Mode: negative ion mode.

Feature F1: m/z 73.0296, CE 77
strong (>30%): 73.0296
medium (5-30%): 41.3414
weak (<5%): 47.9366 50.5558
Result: Ion formula C3H5O2-; adduct and structure open. A better scan would help confirm this. It comes off at 16.0 min.

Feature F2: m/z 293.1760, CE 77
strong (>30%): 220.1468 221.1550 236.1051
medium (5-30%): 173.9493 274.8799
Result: Ranked ion formulas (unconfirmed): C17H25O4-, score 0.90. It comes off at 16.0 min.

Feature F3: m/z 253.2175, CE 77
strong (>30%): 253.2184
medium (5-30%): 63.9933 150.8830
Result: Ion formula C16H29O2-; adduct and structure open. A better scan would help confirm this. It comes off at 16.0 min.

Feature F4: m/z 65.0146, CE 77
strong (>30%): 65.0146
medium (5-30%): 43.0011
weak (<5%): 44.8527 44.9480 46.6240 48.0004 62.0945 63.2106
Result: Likely formula C3H2N2 ([M-H]-, ion C3HN2-). It comes off at 16.0 min.

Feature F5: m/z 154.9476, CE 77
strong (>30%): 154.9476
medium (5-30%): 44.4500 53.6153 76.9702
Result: Tentative composition C2H3O4S2-. A better scan would help confirm this. The spectrum may be mixed. It comes off at 16.0 min.

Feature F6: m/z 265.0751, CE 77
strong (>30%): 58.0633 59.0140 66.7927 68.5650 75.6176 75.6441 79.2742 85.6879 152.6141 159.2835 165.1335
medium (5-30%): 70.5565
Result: Ion formula C10H17O6S-; adduct and structure open. A better scan would help confirm this. Much of the strong signal is not assigned to this ion. It comes off at 16.0 min.

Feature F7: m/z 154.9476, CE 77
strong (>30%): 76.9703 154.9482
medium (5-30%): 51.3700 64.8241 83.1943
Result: Tentative composition C2H3O4S2-. A better scan would help confirm this. The spectrum may be mixed. It comes off at 16.0 min.

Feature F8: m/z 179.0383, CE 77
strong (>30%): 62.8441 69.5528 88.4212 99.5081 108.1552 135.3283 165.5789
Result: Tentative composition C6H11O4S-. A better scan would help confirm this. Much of the strong signal is not assigned to this ion. It comes off at 16.0 min.

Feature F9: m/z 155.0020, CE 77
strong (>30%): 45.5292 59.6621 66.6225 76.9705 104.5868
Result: Tentative composition C3H7O5S-. A better scan would help confirm this. It comes off at 16.1 min.

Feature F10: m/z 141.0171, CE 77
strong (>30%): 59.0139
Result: Tentative composition C4H6NaO4-. Another ion of the same compound would help confirm this. It comes off at 16.0 min.
Fragment ions: m/z 59.0139 C2H3O2- (C2H3NaO2 lost)

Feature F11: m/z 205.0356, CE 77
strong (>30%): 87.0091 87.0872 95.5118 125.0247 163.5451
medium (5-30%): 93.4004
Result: Likely formula C7H10O7 ([M-H]-, ion C7H9O7-). It comes off at 16.0 min.
Fragment ions: m/z 125.0247 C6H5O3- (CH4O4 lost); m/z 87.0091 C3H3O3-
Chance of each structure for C7H10O7 [M-H]-: Homocitric acid, O=C(O)CCC(O)(CC(=O)O)C(=O)O 34%; 2-methylcitrate, CC(C(=O)O)C(O)(CC(=O)O)C(=O)O 17%; 2-methylisocitrate, CC(O)(C(=O)O)C(CC(=O)O)C(=O)O 13%; 3,5-dihydroxy-4-oxoheptanedioic acid, O=C(O)CC(O)C(=O)C(O)CC(=O)O 4%; other 32%

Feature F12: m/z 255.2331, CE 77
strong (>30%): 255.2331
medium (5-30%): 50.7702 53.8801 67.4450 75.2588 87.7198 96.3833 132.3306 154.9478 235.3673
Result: Ion formula C16H31O2-; adduct and structure open. A better scan would help confirm this. It comes off at 16.0 min.

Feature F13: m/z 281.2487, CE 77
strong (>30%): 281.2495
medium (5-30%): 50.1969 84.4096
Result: Ion formula C18H33O2-; adduct and structure open. A better scan would help confirm this. It comes off at 16.0 min.

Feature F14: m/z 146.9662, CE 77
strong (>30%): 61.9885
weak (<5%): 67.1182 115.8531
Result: Likely inorganic or metal-containing ion. A better scan would help confirm this. It comes off at 16.0 min.

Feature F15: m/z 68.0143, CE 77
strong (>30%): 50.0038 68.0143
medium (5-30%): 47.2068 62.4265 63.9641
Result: Likely formula C3H3NO ([M-H]-, ion C3H2NO-). It comes off at 16.0 min.
Fragment ions: m/z 68.0143 C3H2NO- (precursor); m/z 50.0038 C3N- (H2O lost)

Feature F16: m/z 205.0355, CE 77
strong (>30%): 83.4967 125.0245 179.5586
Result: Likely formula C7H10O7 ([M-H]-, ion C7H9O7-). A better scan would help confirm this. It comes off at 16.0 min.
Fragment ions: m/z 125.0245 C6H5O3- (CH4O4 lost)
Chance of each structure for C7H10O7 [M-H]-: Homocitric acid, O=C(O)CCC(O)(CC(=O)O)C(=O)O 37%; CC1(O)C(O)=C(C(=O)O)OC(O)C1O 14%; 2-methylcitrate, CC(C(=O)O)C(O)(CC(=O)O)C(=O)O 7%; other 42%

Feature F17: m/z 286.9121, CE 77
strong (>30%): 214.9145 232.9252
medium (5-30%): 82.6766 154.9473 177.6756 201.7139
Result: Likely inorganic or metal-containing ion. A better scan would help confirm this. It comes off at 16.0 min.

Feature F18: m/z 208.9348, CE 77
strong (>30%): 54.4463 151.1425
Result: Tentative composition C5H3Cl2N2OS-. A better scan would help confirm this. Much of the strong signal is not assigned to this ion. It comes off at 16.0 min.

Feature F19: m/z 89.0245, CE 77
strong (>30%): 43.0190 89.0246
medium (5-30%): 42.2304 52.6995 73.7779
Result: Ion formula C3H5O3-; adduct and structure open. A better scan would help confirm this. It comes off at 16.0 min.
Fragment ions: m/z 89.0246 C3H5O3- (precursor); m/z 43.0190 C2H3O- (CH2O2 lost)

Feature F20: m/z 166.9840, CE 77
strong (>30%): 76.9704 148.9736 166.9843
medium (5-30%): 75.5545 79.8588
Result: Likely inorganic or metal-containing ion. It comes off at 16.0 min.

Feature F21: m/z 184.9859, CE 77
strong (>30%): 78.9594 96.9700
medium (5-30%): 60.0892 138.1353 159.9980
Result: Tentatively 3-phosphoglyceric acid, O=C(O)C(O)COP(=O)(O)O or a related isomer (C3H7O7P, [M-H]-). It comes off at 16.0 min.
Fragment ions: m/z 96.9700 H2O4P- (C3H4O3 lost); m/z 78.9594 O3P-
Chance of each structure for C3H7O7P [M-H]-: 3-phosphoglyceric acid, O=C(O)C(O)COP(=O)(O)O 41%; 2-phosphoglyceric acid, O=C(O)C(CO)OP(=O)(O)O 24%; (3,3-dihydroxy-2-oxopropyl) dihydrogen phosphate, O=C(COP(=O)(O)O)C(O)O 4%; other 31%

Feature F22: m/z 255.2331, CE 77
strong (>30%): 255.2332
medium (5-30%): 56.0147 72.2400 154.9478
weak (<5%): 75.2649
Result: Ion formula C16H31O2-; adduct and structure open. A better scan would help confirm this. It comes off at 16.0 min.

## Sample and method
Organism or sample type: Escherichia coli
Acquired on: Thermo Orbitrap Exploris 240
Sample: material: bacterial cell pellet; strain: clinical isolate; dose: 4x MIC; time: 0 h
Data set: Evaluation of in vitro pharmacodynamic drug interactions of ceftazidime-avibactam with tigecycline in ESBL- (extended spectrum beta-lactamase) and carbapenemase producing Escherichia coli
